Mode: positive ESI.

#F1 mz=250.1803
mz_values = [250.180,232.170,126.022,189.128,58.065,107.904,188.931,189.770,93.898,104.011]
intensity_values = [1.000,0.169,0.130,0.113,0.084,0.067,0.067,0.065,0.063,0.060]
Ion C15H24NO2+, likely [M+H]+ of C15H23NO2; structure open. Energy setting: 20.

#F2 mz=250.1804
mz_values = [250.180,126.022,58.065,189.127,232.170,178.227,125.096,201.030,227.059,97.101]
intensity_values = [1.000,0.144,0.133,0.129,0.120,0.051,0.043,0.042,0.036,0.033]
Ion C15H24NO2+, likely [M+H]+ of C15H23NO2; structure open. (p = 0.86). Energy setting: 20.
Chance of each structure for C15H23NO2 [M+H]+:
- N,O-Desmethyltramadol, CN(C)CC1CCCCC1(O)c1cccc(O)c1 0.44
- 6-[(dimethylamino)methyl]-1-phenylcyclohexane-1,3-diol, CN(C)CC1CCC(O)CC1(O)c1ccccc1 0.06
- N-Desmethyltramadol, CNCC1CCCCC1(O)c1cccc(OC)c1 0.05
- other 0.45
Peak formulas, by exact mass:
- 58.065 C3H8N+
- 97.101 C7H13+
- 125.096 C8H13O+
- 189.127 C13H17O+ (C2H7NO lost)
- 232.170 C15H22NO+ (H2O lost)
- 250.180 C15H24NO2+ (precursor)

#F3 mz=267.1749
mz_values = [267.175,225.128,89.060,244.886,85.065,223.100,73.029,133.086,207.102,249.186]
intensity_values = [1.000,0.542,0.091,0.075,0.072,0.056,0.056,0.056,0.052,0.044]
Tentative composition C19H23O+. (p = 0.71). Energy setting: 20.
Peak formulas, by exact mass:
- 85.065 C5H9O+
- 225.128 C16H17O+ (C3H6 lost)
- 267.175 C19H23O+ (precursor)

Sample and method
Organism listed for the study: Homo sapiens
Data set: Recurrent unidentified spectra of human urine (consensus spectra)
